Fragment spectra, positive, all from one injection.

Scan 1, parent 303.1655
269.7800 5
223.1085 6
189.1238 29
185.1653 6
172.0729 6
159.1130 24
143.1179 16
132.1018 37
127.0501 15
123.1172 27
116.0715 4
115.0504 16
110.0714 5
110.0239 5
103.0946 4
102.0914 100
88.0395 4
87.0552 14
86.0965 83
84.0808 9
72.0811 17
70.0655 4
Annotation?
By mass alone: 159.1130 C7H15N2O2+, 143.1179 C7H15N2O+, 132.1018 C6H14NO2+, 127.0501 C5H7N2O2+, 115.0504 C4H7N2O2+, 110.0714 C5H8N3+, 110.0239 C5H4NO2+, 102.0914 C5H12NO+, 87.0552 C3H7N2O+, 86.0965 C5H12N+, 84.0808 C5H10N+, 72.0811 C4H10N+. Often a marker: 86.0965 (leucine or isoleucine immonium); isomers are possible. RT = 39 s

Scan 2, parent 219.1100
219.1123 16 C10H16N2NaO2+ (precursor)
195.9692 5
191.0575 4
190.9633 26
183.0663 3
176.9722 6
172.9531 82
165.0439 5
157.0757 6
154.9417 19
154.9305 4
147.8342 3
136.9312 6
132.1017 13 C6H14NO2+
86.0965 23 C5H12N+
74.0602 3
72.0811 3
70.0654 100 C4H8N+
60.0448 14 C2H6NO+
56.9652 5
Which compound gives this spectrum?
C10H16N2NaO2+; most likely C10H16N2O2 as [M+Na]+. No structure assigned. This ion alone may not settle the call. Confidence 0.71. RT = 40 s

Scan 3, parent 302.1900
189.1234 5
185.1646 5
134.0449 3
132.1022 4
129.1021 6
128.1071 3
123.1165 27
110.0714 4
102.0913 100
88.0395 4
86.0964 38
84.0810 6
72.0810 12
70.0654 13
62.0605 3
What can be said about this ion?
Tentative formulas, best first: C14H28N3O2S+ (score 0.11, explains 89%). By mass alone: 129.1021 C6H13N2O+, 123.1165 C9H15+, 102.0913 C5H12NO+, 86.0964 C5H12N+, 84.0810 C5H10N+, 72.0810 C4H10N+, 70.0654 C4H8N+. Often a marker: 86.0964 (leucine or isoleucine immonium); isomers are possible. RT = 41 s

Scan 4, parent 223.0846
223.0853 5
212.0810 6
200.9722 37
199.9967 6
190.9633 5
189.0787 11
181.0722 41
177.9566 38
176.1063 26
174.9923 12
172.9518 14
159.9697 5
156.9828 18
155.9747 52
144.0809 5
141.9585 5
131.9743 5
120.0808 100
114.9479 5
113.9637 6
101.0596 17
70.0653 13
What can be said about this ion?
Ion formula probably C9H16KN2O2+. This ion alone may not settle the call. Much of the strong signal is not assigned to this ion. RT = 41 s

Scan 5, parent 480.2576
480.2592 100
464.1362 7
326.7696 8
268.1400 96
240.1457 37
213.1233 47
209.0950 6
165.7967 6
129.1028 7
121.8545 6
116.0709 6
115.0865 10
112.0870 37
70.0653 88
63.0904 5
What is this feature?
By mass alone: 129.1028 C6H13N2O+, 116.0709 C5H10NO2+, 115.0865 C5H11N2O+, 112.0870 C5H10N3+, 70.0653 C4H8N+. Often a marker: 70.0653 (proline immonium); isomers are possible. RT = 42 s

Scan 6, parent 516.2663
325.0669 6
302.1354 11 C12H20N3O6+
231.0976 100 C9H15N2O5+
219.8087 6
215.1405 25
187.1434 44 C9H19N2O2+
187.1291 7
151.0979 6 C7H11N4+
118.9536 6
111.8686 5
70.0655 80 C4H8N+
What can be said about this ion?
Ion formula probably C22H38N5O9+. This ion alone may not settle the call. Confidence 0.51. RT = 65 s

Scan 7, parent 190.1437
167.9769 61
167.9516 8
166.9883 44
162.0548 9
155.1245 4
154.9692 6
154.1224 41 C9H16NO+
149.9402 6
148.9771 7
146.0605 4
139.9821 40
130.9660 5
121.9663 6
116.9661 19
114.0914 100 C6H12NO+
111.1169 32 C8H15+
105.9637 4
97.0649 64 C6H9O+
84.9598 9
71.0859 4
69.0702 7 C5H9+
58.0656 4 C3H8N+
Identity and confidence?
Ion formula probably C9H20NO3+. Confidence 0.78. RT = 72 s

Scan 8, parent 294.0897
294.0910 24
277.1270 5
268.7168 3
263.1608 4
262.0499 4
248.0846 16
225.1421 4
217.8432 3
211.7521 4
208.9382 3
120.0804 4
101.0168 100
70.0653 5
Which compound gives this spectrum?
Tentative formulas, best first: C13H16N3O3S+ (score 0.29, explains 49%). Neutral losses: CH2O2 to 248.0846. RT = 85 s

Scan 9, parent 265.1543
166.0863 14 C9H12NO2+
120.0808 12 C8H10N+
72.0811 100 C4H10N+
55.0547 4 C4H7+
Best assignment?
[M+H]+ of C14H20N2O3; probably Valylphenylalanine, CC(C)C(N)C(=O)NC(Cc1ccccc1)C(=O)O or a near isomer. Class: Carboxylic acids and derivatives. Confidence 0.77. RT = 105 s.
Structure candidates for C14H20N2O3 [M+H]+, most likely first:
Valylphenylalanine, CC(C)C(N)C(=O)NC(Cc1ccccc1)C(=O)O: 77%
none of these: 23%

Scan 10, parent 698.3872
698.3847 4 C35H52N7O8+ (precursor)
614.3039 4
504.2811 47 C25H38N5O6+
432.7896 4
407.2288 36 C20H31N4O5+
399.8586 4
310.1751 71
251.8744 3
213.1232 100 C10H17N2O3+
195.1126 43 C10H15N2O2+
167.1185 7 C9H15N2O+
126.0549 61 C6H8NO2+
116.0706 17 C5H10NO2+
98.0600 35 C5H8NO+
70.0654 75 C4H8N+
Annotation?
Tentatively O=C(O)C1CCCN1C(=O)C1CCCN1C(=O)C1CCCN1C(=O)C1CCCN1C(=O)C1CCCN1C(=O)C1CCCN1C(=O)C1CCCN1 or a related isomer (C35H51N7O8, [M+H]+). Class: Carboxylic acids and derivatives. Confidence 0.52. RT = 125 s.
Structure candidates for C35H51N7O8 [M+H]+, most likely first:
O=C(O)C1CCCN1C(=O)C1CCCN1C(=O)C1CCCN1C(=O)C1CCCN1C(=O)C1CCCN1C(=O)C1CCCN1C(=O)C1CCCN1: 42%
none of these: 58%

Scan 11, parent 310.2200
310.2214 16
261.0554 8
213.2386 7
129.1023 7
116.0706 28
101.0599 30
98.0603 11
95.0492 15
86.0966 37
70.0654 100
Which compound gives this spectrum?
Tentative formulas, best first: C18H32NOS+ (score 0.27, explains 55%). By mass alone: 129.1023 C6H13N2O+, 101.0599 C5H9O2+, 98.0603 C5H8NO+, 95.0492 C6H7O+, 86.0966 C5H12N+, 70.0654 C4H8N+. Often a marker: 86.0966 (leucine or isoleucine immonium), 70.0654 (proline immonium); isomers are possible. RT = 132 s

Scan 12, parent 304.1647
304.1660 8 C16H22N3O3+ (precursor)
287.1389 48 C16H19N2O3+
259.1434 3
205.0972 30 C11H13N2O2+
188.0705 52 C11H10NO2+
170.0599 23 C11H8NO+
159.0916 100 C10H11N2+
146.0600 3
144.0808 38 C10H10N+
132.0807 26 C9H10N+
130.0652 21 C9H8N+
127.0863 6 C6H11N2O+
116.0708 10 C5H10NO2+
110.0712 7 C5H8N3+
72.0810 62 C4H10N+
70.0654 6 C4H8N+
55.0547 5 C4H7+
Identity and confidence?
[M+H]+ of C16H21N3O3; probably Val-trp, CC(C)C(N)C(=O)NC(Cc1c[nH]c2ccccc12)C(=O)O or a near isomer. Class: Carboxylic acids and derivatives. Confidence 0.75. RT = 134 s.
Structure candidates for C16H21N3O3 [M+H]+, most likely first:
Val-trp, CC(C)C(N)C(=O)NC(Cc1c[nH]c2ccccc12)C(=O)O: 75%
tryptophylvaline, CC(C)C(NC(=O)C(N)Cc1c[nH]c2ccccc12)C(=O)O: 4%
2-(2-aminopentanoylamino)-3-(1H-indol-3-yl)propanoic acid, CCCC(N)C(=O)NC(Cc1c[nH]c2ccccc12)C(=O)O: 3%
none of these: 18%

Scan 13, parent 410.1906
391.1950 12
231.7919 5
229.1180 11 C10H17N2O4+
201.1237 100 C9H17N2O3+
184.0962 7 C9H14NO3+
183.1132 8 C9H15N2O2+
182.0811 22 C9H12NO3+
165.0542 8 C9H9O3+
136.0755 29 C8H10NO+
120.0804 6 C8H10N+
110.0715 5 C5H8N3+
86.0964 44 C5H12N+
70.0655 29 C4H8N+
Annotation?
Tentatively Asp-Ile-Tyr, CCC(C)C(NC(=O)C(N)CC(=O)O)C(=O)NC(Cc1ccc(O)cc1)C(=O)O or a related isomer (C19H27N3O7, [M+H]+). Class: Polypeptides. Confidence 0.52. RT = 135 s.
Structure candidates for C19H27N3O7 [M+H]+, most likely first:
Asp-Ile-Tyr, CCC(C)C(NC(=O)C(N)CC(=O)O)C(=O)NC(Cc1ccc(O)cc1)C(=O)O: 32%
Asp-Leu-Tyr, CC(C)CC(NC(=O)C(N)CC(=O)O)C(=O)NC(Cc1ccc(O)cc1)C(=O)O: 8%
none of these: 60%

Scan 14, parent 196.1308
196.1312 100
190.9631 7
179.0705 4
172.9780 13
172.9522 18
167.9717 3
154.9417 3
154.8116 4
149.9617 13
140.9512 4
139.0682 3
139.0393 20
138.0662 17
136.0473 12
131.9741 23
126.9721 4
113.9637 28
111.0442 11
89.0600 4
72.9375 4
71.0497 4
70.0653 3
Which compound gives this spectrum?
The ion is C9H19NNaO2+. This ion alone may not settle the call. RT = 140 s

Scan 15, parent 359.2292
228.1351 19 C10H18N3O3+
213.1232 9 C10H17N2O3+
200.1393 100 C9H18N3O2+
183.1131 23 C9H15N2O2+
155.1180 21 C8H15N2O+
141.1020 15 C7H13N2O+
138.0909 7 C8H12NO+
132.1021 8 C6H14NO2+
129.1024 8 C6H13N2O+
120.0808 7 C8H10N+
116.0705 7 C5H10NO2+
88.0394 3
87.0552 4
86.0965 80 C5H12N+
84.0809 3
72.0811 3
70.0654 21 C4H8N+
Annotation?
Tentatively Asn-Leu-Ile, CCC(C)C(NC(=O)C(CC(C)C)NC(=O)C(N)CC(N)=O)C(=O)O or a related isomer (C16H30N4O5, [M+H]+). Class: Polypeptides. Confidence 0.52. RT = 161 s

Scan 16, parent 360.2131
229.1185 11 C10H17N2O4+
213.1236 10 C10H17N2O3+
202.1275 3
201.1233 100 C9H17N2O3+
183.1131 8 C9H15N2O2+
141.1022 3
132.1018 4 C6H14NO2+
120.0808 4 C8H10N+
86.0966 44 C5H12N+
70.0654 15 C4H8N+
Identity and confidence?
Tentatively Asp-Leu-Ile, CCC(C)C(NC(=O)C(CC(C)C)NC(=O)C(N)CC(=O)O)C(=O)O or a related isomer (C16H29N3O6, [M+H]+). Class: Polypeptides. Confidence 0.51. RT = 167 s.
Structure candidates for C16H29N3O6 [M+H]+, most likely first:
Asp-Ile-Ile, CCC(C)C(NC(=O)C(NC(=O)C(N)CC(=O)O)C(C)CC)C(=O)O: 11%
Asp-Leu-Ile, CCC(C)C(NC(=O)C(CC(C)C)NC(=O)C(N)CC(=O)O)C(=O)O: 8%
Asp-Leu-Leu, CC(C)CC(NC(=O)C(CC(C)C)NC(=O)C(N)CC(=O)O)C(=O)O: 7%
Asp-Ile-Leu, CCC(C)C(NC(=O)C(N)CC(=O)O)C(=O)NC(CC(C)C)C(=O)O: 7%
none of these: 67%

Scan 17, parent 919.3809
890.7735 4
602.3370 3
443.2847 3
415.1461 12
397.1356 5
328.1182 3
286.1031 17
279.1676 4
268.0920 6
258.1083 5
241.0839 4
240.1340 35
240.0978 6
222.1244 4
129.1021 100 C6H13N2O+
120.0807 11 C8H10N+
102.0548 11 C4H8NO2+
84.0809 40 C5H10N+
84.0443 4
Best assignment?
Ion formula probably C37H60N8O17P+. Confidence 0.61. RT = 171 s

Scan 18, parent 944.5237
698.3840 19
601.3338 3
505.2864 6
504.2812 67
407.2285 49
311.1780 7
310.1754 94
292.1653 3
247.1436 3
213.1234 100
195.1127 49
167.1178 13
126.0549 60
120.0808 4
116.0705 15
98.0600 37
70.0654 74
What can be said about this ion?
By mass alone: 167.1178 C9H15N2O+, 126.0549 C6H8NO2+, 116.0705 C5H10NO2+, 98.0600 C5H8NO+, 70.0654 C4H8N+. Often a marker: 70.0654 (proline immonium); isomers are possible. RT = 175 s

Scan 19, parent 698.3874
504.2818 53 C25H38N5O6+
407.2286 29 C20H31N4O5+
373.8449 5
310.1756 84 C15H24N3O4+
213.1231 100 C10H17N2O3+
195.1124 37 C10H15N2O2+
167.1179 17 C9H15N2O+
126.0550 44 C6H8NO2+
116.0707 10 C5H10NO2+
98.0600 39 C5H8NO+
70.0655 79 C4H8N+
67.0100 4
Best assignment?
Tentatively O=C(O)C1CCCN1C(=O)C1CCCN1C(=O)C1CCCN1C(=O)C1CCCN1C(=O)C1CCCN1C(=O)C1CCCN1C(=O)C1CCCN1 or a related isomer (C35H51N7O8, [M+H]+). Class: Carboxylic acids and derivatives. Confidence 0.52. RT = 176 s.
Structure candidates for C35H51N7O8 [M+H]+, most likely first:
O=C(O)C1CCCN1C(=O)C1CCCN1C(=O)C1CCCN1C(=O)C1CCCN1C(=O)C1CCCN1C(=O)C1CCCN1C(=O)C1CCCN1: 42%
none of these: 58%

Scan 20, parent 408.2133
255.9461 6
231.1125 7 C13H15N2O2+
225.1234 9 C11H17N2O3+
215.1393 74 C10H19N2O3+
197.1286 31 C10H17N2O2+
166.0860 91 C9H12NO2+
132.1020 21 C6H14NO2+
129.1023 7 C6H13N2O+
129.0659 7 C5H9N2O2+
120.0808 96 C8H10N+
110.0709 6 C5H8N3+
102.0553 10 C4H8NO2+
87.0321 5
86.0965 100 C5H12N+
84.0807 11 C5H10N+
84.0446 12 C4H6NO+
75.0454 6
72.0810 22 C4H10N+
70.0654 39 C4H8N+
What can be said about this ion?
Tentatively Glu-Ile-Phe, CCC(C)C(NC(=O)C(N)CCC(=O)O)C(=O)NC(Cc1ccccc1)C(=O)O or a related isomer (C20H29N3O6, [M+H]+). Class: Polypeptides. Confidence 0.53. RT = 177 s.
Structure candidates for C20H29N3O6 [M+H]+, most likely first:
Glu-Leu-Phe, CC(C)CC(NC(=O)C(N)CCC(=O)O)C(=O)NC(Cc1ccccc1)C(=O)O: 30%
Glu-Ile-Phe, CCC(C)C(NC(=O)C(N)CCC(=O)O)C(=O)NC(Cc1ccccc1)C(=O)O: 28%
none of these: 42%

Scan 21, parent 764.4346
704.5692 5
670.1615 6
505.2838 8
504.2828 100 C25H38N5O6+
407.2258 36 C15H31N6O7+
310.1751 92
261.1593 6 C15H21N2O2+
259.2702 6
233.1649 7 C14H21N2O+
213.1232 99 C10H17N2O3+
195.1128 36 C10H15N2O2+
186.8107 4
176.8673 4
167.1174 20 C9H15N2O+
126.0548 38 C6H8NO2+
120.0808 6 C8H10N+
116.0705 9 C5H10NO2+
98.0600 35 C5H8NO+
86.0965 10 C5H12N+
84.9796 3
70.0654 70 C4H8N+
Annotation?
Ion formula probably C40H58N7O8+. Confidence 0.54. RT = 178 s

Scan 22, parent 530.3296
530.3269 100 C23H44N7O7+ (precursor)
417.2447 35 C17H33N6O6+
271.1754 13 C10H21N7O2+•
213.1236 48 C10H17N2O3+
120.0809 17 C8H10N+
94.1211 7
86.0965 89 C5H12N+
80.1068 7
73.0926 6
70.0653 63 C4H8N+
68.1014 6
What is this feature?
C23H44N7O7+; most likely C23H43N7O7 as [M+H]+. No structure assigned. This scan alone may not settle the call. Confidence 0.88. RT = 187 s

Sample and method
Organism or sample type: Homo sapiens
MS platform: Q Exactive
Study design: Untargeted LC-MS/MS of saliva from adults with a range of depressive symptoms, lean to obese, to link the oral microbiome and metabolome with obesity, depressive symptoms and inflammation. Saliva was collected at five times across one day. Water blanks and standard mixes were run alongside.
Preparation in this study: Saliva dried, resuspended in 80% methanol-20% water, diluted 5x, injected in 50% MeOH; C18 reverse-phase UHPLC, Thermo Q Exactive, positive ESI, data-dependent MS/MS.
Time: 10:00 h
Material: saliva
Extract: 80% methanol
Dataset: SEED - Saliva Dataset
Tags: saliva, human, SEED
Repository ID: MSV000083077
